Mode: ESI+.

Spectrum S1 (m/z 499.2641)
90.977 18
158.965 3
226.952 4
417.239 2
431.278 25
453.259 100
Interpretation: Precursor loses CH2O2 to 453.259. Tentative formulas, best first: C24H39N2O9+ (score 0.36, explains 62%). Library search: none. Retention time: 7.0 min.

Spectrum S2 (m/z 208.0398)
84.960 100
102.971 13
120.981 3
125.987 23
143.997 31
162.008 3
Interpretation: Likely calcium adduct ion: CaC7H10N3O2+. (p = 0.80). Retention time: 7.3 min.

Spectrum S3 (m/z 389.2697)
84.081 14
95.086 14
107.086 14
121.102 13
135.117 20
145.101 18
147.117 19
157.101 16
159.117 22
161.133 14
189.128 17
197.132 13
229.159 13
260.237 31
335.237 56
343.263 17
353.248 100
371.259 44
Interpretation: Precursor loses 3 H2O to 335.237. By mass alone: 161.133 C12H17+, 159.117 C12H15+, 157.101 C12H13+, 147.117 C11H15+, 145.101 C11H13+, 135.117 C10H15+, 121.102 C9H13+, 107.086 C8H11+, 95.086 C7H11+, 84.081 C5H10N+. Formula: undetermined. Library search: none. Retention time: 7.1 min.

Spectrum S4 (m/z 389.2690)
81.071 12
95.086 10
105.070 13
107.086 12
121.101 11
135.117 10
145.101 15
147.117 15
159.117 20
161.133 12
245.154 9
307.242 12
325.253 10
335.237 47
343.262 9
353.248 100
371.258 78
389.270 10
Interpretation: Likely CC(CCC(=O)O)C1CCC2C3C(O)C(O)C4CC(O)CCC4(C)C3CC(O)C12C or a close isomer (C24H40O6, [M+H-2H2O]+). Class: Steroids and steroid derivatives. (p = 0.82). Retention time: 7.2 min.
Assigned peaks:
  81.071 C6H9+
  95.086 C7H11+
  105.070 C8H9+
  107.086 C8H11+
  121.101 C9H13+
  135.117 C10H15+
  145.101 C11H13+
  147.117 C11H15+
  159.117 C12H15+
  161.133 C12H17+
  245.154 C16H21O2+
  307.242 C23H31+ (loss of CH6O4)
  325.253 C23H33O+ (loss of CH2O2 + H2O)
  335.237 C24H31O+ (loss of 3 H2O)
  353.248 C24H33O2+ (loss of 2 H2O)
  371.258 C24H35O3+ (loss of H2O)
  389.270 C24H37O4+ (precursor)
Chance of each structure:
  3beta,7alpha,12alpha-Trihydroxychol-5-en-24-oic Acid, CC(CCC(=O)O)C1CCC2C3C(O)C=C4CC(O)CCC4(C)C3CC(O)C12C as [M+H-H2O]+ 0.11
  CC(CCC(=O)O)C1CCC2C3C(O)C(O)C4CC(O)CCC4(C)C3CC(O)C12C as [M+H-2H2O]+ 0.05
  CC(CCC(=O)O)C1CCC2C3C(=O)C(O)C4CC(O)CCC4(C)C3CCC12C as [M+H-H2O]+ 0.04
  something else 0.80

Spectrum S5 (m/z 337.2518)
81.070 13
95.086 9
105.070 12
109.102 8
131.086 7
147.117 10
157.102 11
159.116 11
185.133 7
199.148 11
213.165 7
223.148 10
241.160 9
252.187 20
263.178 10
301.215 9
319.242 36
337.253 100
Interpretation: Composition C24H33O+; not identified further. A better scan would help confirm this. (p = 0.94). Retention time: 7.2 min.
Assigned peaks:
  81.070 C6H9+
  95.086 C7H11+
  105.070 C8H9+
  109.102 C8H13+
  131.086 C10H11+
  147.117 C11H15+
  157.102 C12H13+
  185.133 C14H17+
  199.148 C15H19+
  213.165 C16H21+
  223.148 C17H19+
  241.160 C17H21O+ (loss of C7H12)
  252.187 C19H24+•
  319.242 C24H31+ (loss of H2O)
  337.253 C24H33O+ (precursor)

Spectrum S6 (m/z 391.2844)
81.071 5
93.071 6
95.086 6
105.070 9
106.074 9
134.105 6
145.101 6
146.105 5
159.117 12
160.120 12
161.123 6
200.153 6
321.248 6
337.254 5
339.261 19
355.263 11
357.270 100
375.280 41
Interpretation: Ion formula probably C24H39O4+. Much of the strong signal is not assigned to this ion. Retention time: 7.2 min.

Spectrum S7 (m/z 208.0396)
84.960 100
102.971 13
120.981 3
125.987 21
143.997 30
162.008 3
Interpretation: Likely calcium adduct ion: CaC7H10N3O2+. (p = 0.80). Retention time: 7.4 min.

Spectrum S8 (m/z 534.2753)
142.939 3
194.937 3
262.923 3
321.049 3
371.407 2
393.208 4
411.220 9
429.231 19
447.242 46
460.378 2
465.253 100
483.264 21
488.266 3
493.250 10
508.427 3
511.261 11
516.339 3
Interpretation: Formula: undetermined. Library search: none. Retention time: 7.2 min.

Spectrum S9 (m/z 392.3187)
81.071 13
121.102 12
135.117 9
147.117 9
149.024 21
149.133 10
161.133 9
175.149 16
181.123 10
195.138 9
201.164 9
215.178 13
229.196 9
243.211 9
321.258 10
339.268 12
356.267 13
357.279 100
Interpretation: By mass alone: 161.133 C12H17+, 149.133 C11H17+, 147.117 C11H15+, 135.117 C10H15+, 121.102 C9H13+, 81.071 C6H9+. Formula: undetermined. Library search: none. Retention time: 7.5 min.

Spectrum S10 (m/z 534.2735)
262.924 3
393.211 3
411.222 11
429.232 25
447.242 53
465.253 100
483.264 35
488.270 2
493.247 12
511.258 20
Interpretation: Tentative formulas, best first: C25H44NO9S+ (score 0.64, explains 73%); C27H41N3O6P+ (score 0.10, explains 73%). Top candidate: [M+H]+ of C25H43NO9S. If C25H44NO9S+: fragments: 493.247 C23H41O9S+, 465.253 C22H41O8S+, 447.242 C22H39O7S+, 429.232 C22H37O6S+, 411.222 C22H35O5S+. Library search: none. Retention time: 7.1 min.

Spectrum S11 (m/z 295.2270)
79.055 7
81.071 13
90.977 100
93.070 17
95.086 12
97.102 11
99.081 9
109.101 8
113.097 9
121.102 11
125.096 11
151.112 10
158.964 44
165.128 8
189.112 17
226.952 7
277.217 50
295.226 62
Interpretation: Likely formula C18H30O3 ([M+H]+, ion C18H31O3+). Retention time: 7.2 min.

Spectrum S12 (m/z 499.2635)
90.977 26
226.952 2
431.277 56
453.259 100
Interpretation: Precursor loses CH2O2 to 453.259. Tentative formulas, best first: C24H39N2O9+ (score 0.27, explains 72%). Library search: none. Retention time: 7.1 min.

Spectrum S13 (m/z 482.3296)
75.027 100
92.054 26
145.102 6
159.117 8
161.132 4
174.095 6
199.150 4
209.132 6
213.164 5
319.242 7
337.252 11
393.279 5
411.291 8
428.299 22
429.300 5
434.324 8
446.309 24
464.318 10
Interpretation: Tentatively CSCCNC(=O)CCC(C)C1CCC2C3C(O)C(O)C4CC(O)CCC4(C)C3CCC12C (C27H47NO4S, [M+H]+). Class: Steroids and steroid derivatives. (p = 0.56). Retention time: 7.2 min.
Assigned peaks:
  75.027 C3H7S+
  92.054 C3H10NS+
  145.102 C11H13+
  159.117 C12H15+
  174.095 C8H16NOS+
  209.132 C16H17+
  213.164 C16H21+
  319.242 C24H31+
  337.252 C24H33O+
  428.299 C27H42NOS+ (loss of 3 H2O)
  446.309 C27H44NO2S+ (loss of 2 H2O)
Chance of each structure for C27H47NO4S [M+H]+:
  CSCCNC(=O)CCC(C)C1CCC2C3C(O)C(O)C4CC(O)CCC4(C)C3CCC12C 0.56
  CSCCNC(=O)CCC(C)C1CCC2C3C(O)CC4CC(O)CCC4(C)C3CC(O)C12C 0.17
  something else 0.27

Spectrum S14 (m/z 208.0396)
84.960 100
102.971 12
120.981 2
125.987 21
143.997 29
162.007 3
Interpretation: Likely calcium adduct ion: CaC7H10N3O2+. (p = 0.80). Retention time: 7.6 min.

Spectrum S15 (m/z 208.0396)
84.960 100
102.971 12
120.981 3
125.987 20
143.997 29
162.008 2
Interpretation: Likely calcium adduct ion: CaC7H10N3O2+. (p = 0.80). Retention time: 7.5 min.

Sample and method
Organism: Mus musculus
Instrument: Q Exactive
Preparation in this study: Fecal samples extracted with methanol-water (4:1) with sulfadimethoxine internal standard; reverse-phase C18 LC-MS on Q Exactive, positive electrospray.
Material: feces
Time: day 82
Extract: methanol-water (4:1)
Health: healthy
Treatment: iron-deficient diet
Method: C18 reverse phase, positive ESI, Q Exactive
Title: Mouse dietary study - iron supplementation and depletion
